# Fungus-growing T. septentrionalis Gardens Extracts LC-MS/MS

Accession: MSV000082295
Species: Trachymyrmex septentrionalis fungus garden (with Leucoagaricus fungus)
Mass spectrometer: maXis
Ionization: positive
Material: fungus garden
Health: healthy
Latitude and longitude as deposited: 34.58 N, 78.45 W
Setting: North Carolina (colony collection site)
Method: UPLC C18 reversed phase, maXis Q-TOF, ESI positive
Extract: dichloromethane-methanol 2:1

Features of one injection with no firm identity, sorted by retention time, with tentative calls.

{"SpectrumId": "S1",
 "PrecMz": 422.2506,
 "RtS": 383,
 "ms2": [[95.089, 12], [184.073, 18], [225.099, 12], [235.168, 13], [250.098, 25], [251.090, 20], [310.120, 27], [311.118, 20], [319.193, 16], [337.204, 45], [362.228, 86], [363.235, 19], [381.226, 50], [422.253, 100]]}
Precursor loses C2H4O2 to 362.228.

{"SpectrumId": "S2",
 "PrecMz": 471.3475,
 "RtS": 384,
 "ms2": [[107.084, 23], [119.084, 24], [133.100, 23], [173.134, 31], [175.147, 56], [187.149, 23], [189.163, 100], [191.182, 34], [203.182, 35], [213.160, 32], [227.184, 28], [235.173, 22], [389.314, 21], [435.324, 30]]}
Ion formula C30H47O4+; adduct and structure open. Some main peaks are unassigned, so the spectrum may be mixed.

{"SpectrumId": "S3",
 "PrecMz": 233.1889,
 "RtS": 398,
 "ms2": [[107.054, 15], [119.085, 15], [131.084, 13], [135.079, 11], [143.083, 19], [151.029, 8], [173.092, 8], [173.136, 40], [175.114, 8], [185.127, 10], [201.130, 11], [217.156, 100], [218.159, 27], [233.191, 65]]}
Ion formula C16H25O+; adduct and structure open. A better scan would help confirm this. Some main peaks are unassigned, so the spectrum may be mixed.

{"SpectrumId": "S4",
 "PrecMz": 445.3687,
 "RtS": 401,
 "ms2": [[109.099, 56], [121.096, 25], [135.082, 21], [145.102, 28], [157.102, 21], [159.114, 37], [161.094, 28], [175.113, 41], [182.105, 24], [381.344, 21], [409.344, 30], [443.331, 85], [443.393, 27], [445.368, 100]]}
Ion formula probably C29H49O3+. Some main peaks are unassigned, so the spectrum may be mixed.

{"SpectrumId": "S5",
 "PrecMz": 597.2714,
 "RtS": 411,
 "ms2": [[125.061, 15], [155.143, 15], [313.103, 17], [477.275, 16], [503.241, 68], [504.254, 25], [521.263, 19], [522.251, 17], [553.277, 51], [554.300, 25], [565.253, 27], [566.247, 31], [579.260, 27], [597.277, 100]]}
Candidate ion formulas, none certain: C32H36F3N4O4+, score 0.15. Precursor loses H2O to 579.260. Fragments with one fitting formula: 125.061 C7H9O2+.

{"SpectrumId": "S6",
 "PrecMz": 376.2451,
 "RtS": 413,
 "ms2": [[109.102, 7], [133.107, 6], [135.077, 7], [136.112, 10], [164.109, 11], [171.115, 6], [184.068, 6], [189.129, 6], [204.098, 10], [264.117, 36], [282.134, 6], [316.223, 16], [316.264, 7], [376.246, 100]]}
Ion formula probably C20H35NNaO4+. A better scan would help confirm this.

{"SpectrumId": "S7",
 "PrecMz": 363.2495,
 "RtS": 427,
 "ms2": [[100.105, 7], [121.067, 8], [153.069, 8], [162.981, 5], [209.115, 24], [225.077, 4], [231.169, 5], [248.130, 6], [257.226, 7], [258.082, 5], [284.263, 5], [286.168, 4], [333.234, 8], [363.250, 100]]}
Ion formula probably C20H36NaO4+.

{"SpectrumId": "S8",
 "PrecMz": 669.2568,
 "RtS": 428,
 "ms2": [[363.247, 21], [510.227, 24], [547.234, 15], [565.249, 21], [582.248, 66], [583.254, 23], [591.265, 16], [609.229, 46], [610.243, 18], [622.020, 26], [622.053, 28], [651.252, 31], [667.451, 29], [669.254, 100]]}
Ion formula probably C36H37N4O9+. Confidence 0.57.
Ranked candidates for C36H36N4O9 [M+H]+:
  0.19 CC1=C(CCC(=O)O)c2cc3nc(cc4[nH]c(cc5[nH]c(cc1n2)c(C)c5C(O)CC(=O)O)c(C)c4C=CC(=O)O)C(C)=C3CCC(=O)O
  0.81 none of these

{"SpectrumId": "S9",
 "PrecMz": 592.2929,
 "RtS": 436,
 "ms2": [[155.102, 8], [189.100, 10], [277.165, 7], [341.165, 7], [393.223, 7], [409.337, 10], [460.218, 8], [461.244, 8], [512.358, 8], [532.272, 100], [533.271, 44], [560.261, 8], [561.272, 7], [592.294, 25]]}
Ion formula probably C35H38N5O4+. A better scan would help confirm this. Confidence 0.72.

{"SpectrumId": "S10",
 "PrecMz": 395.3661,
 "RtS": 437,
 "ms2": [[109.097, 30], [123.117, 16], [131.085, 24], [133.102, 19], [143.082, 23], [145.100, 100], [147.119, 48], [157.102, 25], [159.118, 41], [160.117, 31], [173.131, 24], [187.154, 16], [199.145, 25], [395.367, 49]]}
Ion formula probably C29H47+.

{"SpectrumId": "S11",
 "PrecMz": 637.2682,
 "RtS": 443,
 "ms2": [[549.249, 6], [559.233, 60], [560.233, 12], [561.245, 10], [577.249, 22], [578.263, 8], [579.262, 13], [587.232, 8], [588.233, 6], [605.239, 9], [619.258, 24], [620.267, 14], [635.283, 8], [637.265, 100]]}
Ion formula probably C36H37N4O7+. A better scan would help confirm this. Confidence 0.76.

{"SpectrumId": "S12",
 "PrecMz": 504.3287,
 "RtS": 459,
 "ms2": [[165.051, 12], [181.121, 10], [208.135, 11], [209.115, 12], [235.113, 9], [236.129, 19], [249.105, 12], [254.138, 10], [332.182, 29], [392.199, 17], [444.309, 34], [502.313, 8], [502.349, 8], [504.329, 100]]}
Likely formula C27H47NO6 ([M+Na]+, ion C27H47NNaO6+). A better scan would help confirm this. Confidence 0.88.

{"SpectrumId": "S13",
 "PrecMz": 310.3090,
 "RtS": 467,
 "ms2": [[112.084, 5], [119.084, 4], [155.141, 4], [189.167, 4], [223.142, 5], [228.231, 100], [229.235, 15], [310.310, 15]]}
Likely formula C20H39NO ([M+H]+, ion C20H40NO+). A better scan would help confirm this. Confidence 0.86.
Ranked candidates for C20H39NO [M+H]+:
  0.42 N-cyclohexyltetradecanamide, CCCCCCCCCCCCCC(=O)NC1CCCCC1
  0.58 none of these

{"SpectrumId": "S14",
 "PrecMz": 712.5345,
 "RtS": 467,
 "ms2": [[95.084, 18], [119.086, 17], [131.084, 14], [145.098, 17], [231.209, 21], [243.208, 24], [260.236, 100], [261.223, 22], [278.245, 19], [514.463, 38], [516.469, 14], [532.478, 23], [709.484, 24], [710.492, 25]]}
Ion formula probably C40H74NO9+. A better scan would help confirm this. Confidence 0.84.

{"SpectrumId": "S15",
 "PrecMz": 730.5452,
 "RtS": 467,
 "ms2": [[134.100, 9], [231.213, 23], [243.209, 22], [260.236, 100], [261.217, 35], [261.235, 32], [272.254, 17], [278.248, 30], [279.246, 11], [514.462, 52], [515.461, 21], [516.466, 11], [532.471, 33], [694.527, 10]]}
Likely the lipid HexCer 34:2;O4 (C40H75NO10, [M+H]+). Confidence 0.77.

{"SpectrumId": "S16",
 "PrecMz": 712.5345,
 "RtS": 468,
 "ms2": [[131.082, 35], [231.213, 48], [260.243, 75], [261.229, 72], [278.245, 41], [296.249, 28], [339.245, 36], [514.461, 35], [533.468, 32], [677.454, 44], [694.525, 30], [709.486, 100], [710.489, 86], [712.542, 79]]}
Ion formula probably C40H74NO9+.

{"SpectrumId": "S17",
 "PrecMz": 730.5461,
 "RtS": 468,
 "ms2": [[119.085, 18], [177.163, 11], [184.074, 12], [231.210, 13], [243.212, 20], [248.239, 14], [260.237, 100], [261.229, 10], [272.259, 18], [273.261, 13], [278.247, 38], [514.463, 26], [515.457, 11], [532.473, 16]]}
Ion formula probably C40H76NO10+. Confidence 0.65.

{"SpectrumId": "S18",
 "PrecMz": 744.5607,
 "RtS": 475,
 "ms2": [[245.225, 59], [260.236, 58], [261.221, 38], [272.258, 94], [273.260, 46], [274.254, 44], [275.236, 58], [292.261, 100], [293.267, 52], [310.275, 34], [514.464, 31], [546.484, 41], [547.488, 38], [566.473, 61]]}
Ion formula probably C41H78NO10+. Confidence 0.89.

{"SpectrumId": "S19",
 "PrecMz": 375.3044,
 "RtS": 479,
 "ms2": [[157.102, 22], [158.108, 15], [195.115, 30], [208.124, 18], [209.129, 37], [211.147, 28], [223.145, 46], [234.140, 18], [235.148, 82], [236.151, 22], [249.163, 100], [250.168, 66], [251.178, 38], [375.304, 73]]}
Ion formula probably C28H39+. A better scan would help confirm this. Confidence 0.76.

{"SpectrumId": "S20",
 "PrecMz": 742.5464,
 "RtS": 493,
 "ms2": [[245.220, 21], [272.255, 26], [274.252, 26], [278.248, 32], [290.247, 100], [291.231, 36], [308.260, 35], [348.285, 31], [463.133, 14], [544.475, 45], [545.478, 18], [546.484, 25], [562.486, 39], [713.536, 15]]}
Likely the lipid HexCer 35:3;O4 (C41H75NO10, [M+H]+). Confidence 0.86.

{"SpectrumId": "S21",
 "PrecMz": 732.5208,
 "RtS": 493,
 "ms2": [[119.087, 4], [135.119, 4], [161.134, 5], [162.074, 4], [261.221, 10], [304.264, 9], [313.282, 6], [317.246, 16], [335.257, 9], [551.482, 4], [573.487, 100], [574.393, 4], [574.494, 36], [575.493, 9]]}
Ion formula probably C39H75NO9P+. Confidence 0.61.

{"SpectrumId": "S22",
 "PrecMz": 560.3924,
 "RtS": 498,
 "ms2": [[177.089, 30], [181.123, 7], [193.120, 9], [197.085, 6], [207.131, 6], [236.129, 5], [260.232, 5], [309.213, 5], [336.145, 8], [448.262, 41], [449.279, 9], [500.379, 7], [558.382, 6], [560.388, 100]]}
Ion formula probably C31H55NNaO6+. A better scan would help confirm this. Confidence 0.74.

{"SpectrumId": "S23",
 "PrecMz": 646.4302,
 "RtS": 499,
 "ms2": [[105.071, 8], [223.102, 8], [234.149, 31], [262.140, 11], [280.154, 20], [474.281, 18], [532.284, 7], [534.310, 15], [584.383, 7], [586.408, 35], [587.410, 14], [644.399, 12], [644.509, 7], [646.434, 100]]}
Precursor loses C2H4O2 to 586.408. Fragments with one fitting formula: 105.071 C8H9+.

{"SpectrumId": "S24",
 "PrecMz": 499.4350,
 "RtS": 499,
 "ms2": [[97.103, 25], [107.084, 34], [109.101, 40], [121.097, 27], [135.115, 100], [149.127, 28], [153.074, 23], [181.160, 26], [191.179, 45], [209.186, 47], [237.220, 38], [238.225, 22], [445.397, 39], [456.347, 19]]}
Ion formula probably C30H59O5+. Some main peaks are unassigned, so the spectrum may be mixed.

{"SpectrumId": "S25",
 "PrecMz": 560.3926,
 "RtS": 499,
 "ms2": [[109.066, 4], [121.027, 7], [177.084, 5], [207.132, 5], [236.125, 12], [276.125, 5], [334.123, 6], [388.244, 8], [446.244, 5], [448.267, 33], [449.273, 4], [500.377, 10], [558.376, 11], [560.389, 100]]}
Likely formula C31H55NO6 ([M+Na]+, ion C31H55NNaO6+). A better scan would help confirm this. Confidence 0.71.

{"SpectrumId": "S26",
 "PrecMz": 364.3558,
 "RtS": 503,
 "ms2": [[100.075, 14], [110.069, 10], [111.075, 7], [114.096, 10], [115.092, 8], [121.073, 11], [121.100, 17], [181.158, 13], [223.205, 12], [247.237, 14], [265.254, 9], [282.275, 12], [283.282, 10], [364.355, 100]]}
No annotation.

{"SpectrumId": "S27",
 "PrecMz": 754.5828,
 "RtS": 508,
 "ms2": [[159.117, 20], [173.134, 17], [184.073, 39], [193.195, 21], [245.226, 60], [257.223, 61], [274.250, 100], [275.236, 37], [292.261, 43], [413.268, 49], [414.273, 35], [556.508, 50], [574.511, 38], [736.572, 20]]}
Precursor loses H2O to 736.572. Fragments with one fitting formula: 159.117 C12H15+.

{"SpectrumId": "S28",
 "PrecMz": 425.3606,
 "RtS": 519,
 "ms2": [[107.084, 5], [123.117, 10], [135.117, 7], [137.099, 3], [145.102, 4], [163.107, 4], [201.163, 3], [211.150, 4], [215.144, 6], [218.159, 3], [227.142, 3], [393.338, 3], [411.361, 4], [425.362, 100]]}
Candidate ion formulas, none certain: C26H49O4+, score 0.53. The first would be C26H48O4 as [M+H]+. Fragments with one fitting formula: 135.117 C10H15+, 123.117 C9H15+.

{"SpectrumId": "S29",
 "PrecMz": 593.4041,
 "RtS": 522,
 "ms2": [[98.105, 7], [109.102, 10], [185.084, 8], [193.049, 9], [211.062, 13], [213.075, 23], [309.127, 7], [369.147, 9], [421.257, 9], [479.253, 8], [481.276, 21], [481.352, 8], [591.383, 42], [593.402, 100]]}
Ion formula C32H58NaO8+; adduct and structure open. A better scan would help confirm this.
